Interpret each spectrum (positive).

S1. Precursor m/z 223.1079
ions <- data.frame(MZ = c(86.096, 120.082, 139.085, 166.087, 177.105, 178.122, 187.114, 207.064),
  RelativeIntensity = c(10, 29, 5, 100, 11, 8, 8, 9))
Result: Likely Glycyl-phenylalanine, NCC(=O)NC(Cc1ccccc1)C(=O)O or a close isomer (C11H14N2O3, [M+H]+). Class: Carboxylic acids and derivatives. A better scan would help confirm this. It comes off at 53 s.
Assigned peaks: 86.096: C5H12N+ (C6H3NO3 lost) | 166.087: C9H12NO2+ (C2H3NO lost)
Structure candidates for C11H14N2O3 [M+H]+, most likely first: Glycyl-phenylalanine, NCC(=O)NC(Cc1ccccc1)C(=O)O, p=0.87 | something else, p=0.13

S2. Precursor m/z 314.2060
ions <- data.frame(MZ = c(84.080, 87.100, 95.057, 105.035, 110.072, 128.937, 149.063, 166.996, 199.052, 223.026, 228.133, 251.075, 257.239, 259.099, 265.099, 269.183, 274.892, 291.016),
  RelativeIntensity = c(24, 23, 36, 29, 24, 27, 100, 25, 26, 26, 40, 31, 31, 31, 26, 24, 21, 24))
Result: Precursor loses CH3NO to 269.183. Small ions: 84.080 C5H10N+. Possible markers: 84.080 (lysine or pipecolate immonium). It comes off at 64 s.

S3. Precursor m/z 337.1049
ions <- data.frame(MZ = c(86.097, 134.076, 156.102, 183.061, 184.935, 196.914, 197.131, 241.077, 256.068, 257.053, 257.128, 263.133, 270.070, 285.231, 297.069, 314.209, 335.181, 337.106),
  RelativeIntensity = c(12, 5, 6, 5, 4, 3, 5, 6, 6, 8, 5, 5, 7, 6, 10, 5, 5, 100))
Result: Small ions: 156.102 C8H14NO2+, 86.097 C5H12N+. Possible markers: 86.097 (leucine or isoleucine immonium). It comes off at 72 s.

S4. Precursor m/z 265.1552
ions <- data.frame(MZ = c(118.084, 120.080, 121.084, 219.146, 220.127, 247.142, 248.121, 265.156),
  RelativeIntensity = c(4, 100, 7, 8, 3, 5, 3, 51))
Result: Likely formula C14H20N2O3 ([M+H]+, ion C14H21N2O3+). A better scan would help confirm this. It comes off at 90 s.
Assigned peaks: 120.080: C8H10N+ (C6H11NO3 lost) | 265.156: C14H21N2O3+ precursor
Structure candidates for C14H20N2O3 [M+H]+, most likely first: Phenylalanylvaline, CC(C)C(NC(=O)C(N)Cc1ccccc1)C(=O)O, p=0.15 | something else, p=0.85

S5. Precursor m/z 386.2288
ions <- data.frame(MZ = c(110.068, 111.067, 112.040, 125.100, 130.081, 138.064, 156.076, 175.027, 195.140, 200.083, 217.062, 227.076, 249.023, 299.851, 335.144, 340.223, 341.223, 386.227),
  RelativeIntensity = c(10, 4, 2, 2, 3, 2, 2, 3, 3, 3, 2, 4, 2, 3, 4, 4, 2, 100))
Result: Precursor loses CH2O2 to 340.223. Small ions: 156.076 C6H10N3O2+, 112.040 C5H6NO2+. It comes off at 105 s.

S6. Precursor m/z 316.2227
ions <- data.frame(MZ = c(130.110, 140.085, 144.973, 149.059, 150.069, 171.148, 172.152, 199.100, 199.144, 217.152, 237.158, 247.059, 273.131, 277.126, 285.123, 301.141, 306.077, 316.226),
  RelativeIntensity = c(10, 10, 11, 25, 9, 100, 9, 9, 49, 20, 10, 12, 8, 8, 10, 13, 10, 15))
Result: Tentatively CC(C)C(N)C(=O)NC(C(=O)NC(C(=O)O)C(C)C)C(C)C or a related isomer (C15H29N3O4, [M+H]+). It comes off at 115 s.
Assigned peaks: 149.059: C9H9O2+ (C6H21N3O2 lost) | 171.148: C9H19N2O+ (C6H11NO3 lost) | 199.144: C10H19N2O2+ (C5H11NO2 lost) | 237.158: C13H21N2O2+ (C2H9NO2 lost) | 316.226: C15H30N3O4+ precursor
Structure candidates for C15H29N3O4 [M+H]+, most likely first: CC(C)C(N)C(=O)NC(C(=O)NC(C(=O)O)C(C)C)C(C)C, p=0.65 | something else, p=0.35

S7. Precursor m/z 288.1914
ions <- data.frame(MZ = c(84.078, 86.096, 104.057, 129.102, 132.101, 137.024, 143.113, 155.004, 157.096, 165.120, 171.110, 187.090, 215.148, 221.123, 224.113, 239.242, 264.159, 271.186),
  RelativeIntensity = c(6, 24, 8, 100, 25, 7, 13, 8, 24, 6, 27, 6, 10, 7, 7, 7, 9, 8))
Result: Likely formula C13H25N3O4 ([M+H]+, ion C13H26N3O4+). A better scan would help confirm this. It comes off at 133 s.
Assigned peaks: 86.096: C5H12N+ | 129.102: C6H13N2O+ (C7H13NO3 lost) | 132.101: C6H14NO2+ (C7H12N2O2 lost) | 137.024: C7H5O3+ (C6H21N3O lost)
Structure candidates for C13H25N3O4 [M+H]+, most likely first: Gly-Val-Ile, CCC(C)C(NC(=O)C(NC(=O)CN)C(C)C)C(=O)O, p=0.13 | Val-Gly-Ile, CCC(C)C(NC(=O)CNC(=O)C(N)C(C)C)C(=O)O, p=0.10 | Gly-Val-Leu, CC(C)CC(NC(=O)C(NC(=O)CN)C(C)C)C(=O)O, p=0.06 | Gly-Ile-Val, CCC(C)C(NC(=O)CN)C(=O)NC(C(=O)O)C(C)C, p=0.04 | something else, p=0.67

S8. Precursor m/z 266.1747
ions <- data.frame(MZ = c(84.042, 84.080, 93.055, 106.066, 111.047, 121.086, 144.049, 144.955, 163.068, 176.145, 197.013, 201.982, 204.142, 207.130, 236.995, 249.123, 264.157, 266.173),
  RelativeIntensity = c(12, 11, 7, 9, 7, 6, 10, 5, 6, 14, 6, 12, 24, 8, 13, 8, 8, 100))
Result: Tentative composition C15H24NO3+. It comes off at 140 s.

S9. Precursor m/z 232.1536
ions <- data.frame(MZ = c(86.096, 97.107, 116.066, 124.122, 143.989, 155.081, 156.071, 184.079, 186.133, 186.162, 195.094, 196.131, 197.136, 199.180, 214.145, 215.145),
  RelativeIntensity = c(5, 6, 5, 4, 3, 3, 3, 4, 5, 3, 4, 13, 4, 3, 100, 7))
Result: Tentative composition C11H22NO4+. It comes off at 147 s.
Assigned peaks: 86.096: C5H12N+ (C6H10O4 lost) | 214.145: C11H20NO3+ (H2O lost)

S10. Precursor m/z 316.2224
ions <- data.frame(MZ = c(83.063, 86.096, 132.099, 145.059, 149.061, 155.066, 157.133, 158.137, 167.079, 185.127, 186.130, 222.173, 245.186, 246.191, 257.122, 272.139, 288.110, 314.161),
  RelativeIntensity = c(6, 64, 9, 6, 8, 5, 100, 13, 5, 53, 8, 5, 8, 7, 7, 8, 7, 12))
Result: Likely formula C15H29N3O4 ([M+H]+, ion C15H30N3O4+). A better scan would help confirm this. It comes off at 148 s.
Assigned peaks: 86.096: C5H12N+ | 157.133: C8H17N2O+ (C7H13NO3 lost) | 185.127: C9H17N2O2+ (C6H13NO2 lost) | 245.186: C12H25N2O3+ (C3H5NO lost)

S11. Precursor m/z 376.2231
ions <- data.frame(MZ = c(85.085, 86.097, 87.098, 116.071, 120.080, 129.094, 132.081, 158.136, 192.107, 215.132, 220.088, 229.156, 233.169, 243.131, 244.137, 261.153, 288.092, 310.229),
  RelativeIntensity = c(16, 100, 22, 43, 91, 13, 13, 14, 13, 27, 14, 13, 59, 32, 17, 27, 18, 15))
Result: Likely formula C20H29N3O4 ([M+H]+, ion C20H30N3O4+). It comes off at 151 s.

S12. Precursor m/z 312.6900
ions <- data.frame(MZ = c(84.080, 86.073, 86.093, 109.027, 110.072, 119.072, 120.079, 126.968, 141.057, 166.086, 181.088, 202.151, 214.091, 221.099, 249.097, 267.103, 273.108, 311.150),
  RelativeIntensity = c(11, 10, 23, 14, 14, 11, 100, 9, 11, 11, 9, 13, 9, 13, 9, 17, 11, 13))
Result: Small ions: 84.080 C5H10N+. It comes off at 153 s.

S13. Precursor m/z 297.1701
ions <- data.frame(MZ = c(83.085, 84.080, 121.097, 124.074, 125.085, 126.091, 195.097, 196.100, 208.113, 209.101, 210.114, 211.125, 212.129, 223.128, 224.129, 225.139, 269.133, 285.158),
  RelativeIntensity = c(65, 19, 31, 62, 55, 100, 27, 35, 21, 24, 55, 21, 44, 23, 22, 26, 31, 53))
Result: Small ions: 84.080 C5H10N+, 83.085 C6H11+. Possible markers: 84.080 (lysine or pipecolate immonium). It comes off at 171 s.

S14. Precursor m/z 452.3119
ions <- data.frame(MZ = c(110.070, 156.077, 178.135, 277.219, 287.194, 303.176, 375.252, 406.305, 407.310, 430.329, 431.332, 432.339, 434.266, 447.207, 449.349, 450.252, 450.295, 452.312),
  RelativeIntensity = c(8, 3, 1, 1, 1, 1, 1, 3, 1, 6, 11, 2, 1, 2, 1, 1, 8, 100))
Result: Tentative composition C24H42N3O5+. A better scan would help confirm this. It comes off at 174 s.

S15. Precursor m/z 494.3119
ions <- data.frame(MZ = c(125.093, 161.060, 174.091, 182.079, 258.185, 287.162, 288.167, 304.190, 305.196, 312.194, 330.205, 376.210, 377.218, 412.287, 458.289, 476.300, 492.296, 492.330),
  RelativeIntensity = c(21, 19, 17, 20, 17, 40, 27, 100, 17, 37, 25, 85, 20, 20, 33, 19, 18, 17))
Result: Tentative composition C27H44NO7+. It comes off at 180 s.
Assigned peaks: 161.060: C10H9O2+ | 174.091: C11H12NO+ | 258.185: C17H24NO+ | 287.162: C18H23O3+ | 304.190: C18H26NO3+ (C9H18O4 lost) | 305.196: C15H29O6+ (C12H15NO lost) | 312.194: C17H28O5+• | 330.205: C20H28NO3+ (C7H16O4 lost) | 376.210: C21H30NO5+ (C6H14O2 lost) | 377.218: C21H31NO5+• | 412.287: C26H38NO3+ (CH6O4 lost) | 458.289: C27H40NO5+ (2 H2O lost) | 476.300: C27H42NO6+ (H2O lost)
Structure candidates for C27H43NO7 [M+H]+, most likely first: Zygadenine, CC1CCC2N(C1)CC1C(C(O)C(O)C3(O)C1CC14OC5(O)C(O)CCC1(C)C5CCC34)C2(C)O, p=0.20 | something else, p=0.80

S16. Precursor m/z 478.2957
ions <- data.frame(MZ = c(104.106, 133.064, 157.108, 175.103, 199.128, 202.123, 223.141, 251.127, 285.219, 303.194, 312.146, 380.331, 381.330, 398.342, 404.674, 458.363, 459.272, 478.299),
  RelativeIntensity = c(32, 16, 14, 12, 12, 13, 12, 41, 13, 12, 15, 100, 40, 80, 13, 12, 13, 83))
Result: Small ions: 157.108 C6H13N4O+, 104.106 C5H14NO+. Possible markers: 104.106 (choline). It comes off at 181 s.

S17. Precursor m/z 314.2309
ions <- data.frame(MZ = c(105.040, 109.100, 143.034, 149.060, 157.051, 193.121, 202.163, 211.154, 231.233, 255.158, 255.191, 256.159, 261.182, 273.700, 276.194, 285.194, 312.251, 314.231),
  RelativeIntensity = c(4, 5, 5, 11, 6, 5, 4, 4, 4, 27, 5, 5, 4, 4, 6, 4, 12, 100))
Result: Tentative composition C17H32NO4+. A better scan would help confirm this. It comes off at 182 s.

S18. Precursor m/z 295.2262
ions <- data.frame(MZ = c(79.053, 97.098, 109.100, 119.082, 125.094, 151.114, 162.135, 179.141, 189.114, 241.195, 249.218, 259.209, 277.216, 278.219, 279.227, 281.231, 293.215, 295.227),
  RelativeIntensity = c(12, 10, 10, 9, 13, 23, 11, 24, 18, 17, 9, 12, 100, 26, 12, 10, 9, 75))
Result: Likely formula C18H30O3 ([M+H]+, ion C18H31O3+). It comes off at 188 s.

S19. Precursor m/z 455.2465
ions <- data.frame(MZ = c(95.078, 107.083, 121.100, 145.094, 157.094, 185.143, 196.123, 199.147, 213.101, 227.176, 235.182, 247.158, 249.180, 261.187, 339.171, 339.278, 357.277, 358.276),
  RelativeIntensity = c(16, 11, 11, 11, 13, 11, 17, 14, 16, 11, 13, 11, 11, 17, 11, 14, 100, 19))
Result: Ion formula C24H39O6S+; adduct and structure open. A better scan would help confirm this. Some main peaks are unassigned, so the spectrum may be mixed. It comes off at 195 s.

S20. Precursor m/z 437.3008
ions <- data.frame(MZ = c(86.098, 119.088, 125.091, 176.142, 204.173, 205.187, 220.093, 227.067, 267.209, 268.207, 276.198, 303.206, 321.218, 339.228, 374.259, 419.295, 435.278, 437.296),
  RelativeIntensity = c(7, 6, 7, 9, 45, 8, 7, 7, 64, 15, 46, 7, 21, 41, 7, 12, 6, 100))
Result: Unassigned. It comes off at 207 s.

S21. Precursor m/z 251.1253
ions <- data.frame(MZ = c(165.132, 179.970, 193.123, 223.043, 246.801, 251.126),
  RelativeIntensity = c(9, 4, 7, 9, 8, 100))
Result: Tentative composition C12H20NaO4+. It comes off at 210 s.

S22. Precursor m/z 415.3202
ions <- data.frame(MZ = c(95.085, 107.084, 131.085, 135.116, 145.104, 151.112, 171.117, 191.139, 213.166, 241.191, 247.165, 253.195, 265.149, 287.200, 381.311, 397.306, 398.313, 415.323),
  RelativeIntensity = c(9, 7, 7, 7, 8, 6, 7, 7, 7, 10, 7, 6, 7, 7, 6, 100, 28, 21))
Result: Ion formula C27H43O3+; adduct and structure open. A better scan would help confirm this. It comes off at 216 s.

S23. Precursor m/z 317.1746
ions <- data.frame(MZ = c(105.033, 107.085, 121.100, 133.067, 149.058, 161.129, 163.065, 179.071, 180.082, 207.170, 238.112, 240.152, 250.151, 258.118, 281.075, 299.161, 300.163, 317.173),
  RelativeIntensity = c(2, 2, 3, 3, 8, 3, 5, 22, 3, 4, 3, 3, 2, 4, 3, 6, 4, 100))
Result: Ion formula C19H25O4+; adduct and structure open. It comes off at 226 s.

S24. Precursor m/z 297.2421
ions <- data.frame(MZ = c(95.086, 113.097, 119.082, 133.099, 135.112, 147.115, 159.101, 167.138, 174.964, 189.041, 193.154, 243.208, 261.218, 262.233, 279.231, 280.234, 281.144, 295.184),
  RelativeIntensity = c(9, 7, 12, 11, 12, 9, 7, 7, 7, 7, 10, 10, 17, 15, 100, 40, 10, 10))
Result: Ion formula C18H33O3+; adduct and structure open. It comes off at 240 s.

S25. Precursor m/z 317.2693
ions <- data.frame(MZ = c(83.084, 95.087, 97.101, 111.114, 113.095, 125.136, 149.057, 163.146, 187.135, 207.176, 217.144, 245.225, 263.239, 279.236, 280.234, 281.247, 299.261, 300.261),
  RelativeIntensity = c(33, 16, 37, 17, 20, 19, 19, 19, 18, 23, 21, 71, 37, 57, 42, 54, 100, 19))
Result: Tentative composition C18H37O4+. Some main peaks are unassigned, so the spectrum may be mixed. It comes off at 257 s.

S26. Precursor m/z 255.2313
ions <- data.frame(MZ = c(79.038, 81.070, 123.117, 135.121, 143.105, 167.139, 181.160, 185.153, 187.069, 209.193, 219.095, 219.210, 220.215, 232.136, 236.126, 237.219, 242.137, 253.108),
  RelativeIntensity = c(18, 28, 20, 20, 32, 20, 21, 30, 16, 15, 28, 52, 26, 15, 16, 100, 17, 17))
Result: Ion formula C16H31O2+; adduct and structure open. Some main peaks are unassigned, so the spectrum may be mixed. It comes off at 291 s.
